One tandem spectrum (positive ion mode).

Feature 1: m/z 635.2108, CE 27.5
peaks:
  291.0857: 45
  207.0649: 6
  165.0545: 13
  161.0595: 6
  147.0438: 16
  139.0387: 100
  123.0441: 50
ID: Ranked ion formulas (unconfirmed): C34H35O12+ 0.67. The first would be C34H34O12 as [M+H]+. Assuming C34H35O12+: main product ions: 291.0857 C15H15O6+, 207.0649 C11H11O4+, 165.0545 C9H9O3+, 161.0595 C10H9O2+, 147.0438 C9H7O2+, 139.0387 C7H7O3+, 123.0441 C7H7O2+. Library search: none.

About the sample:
Species named by the depositors: Dioscorea bulbifera
Instrument: Q Exactive
Project: Reference metabolome of Dioscorea bulbifera, several tissues, redundant spectra removed
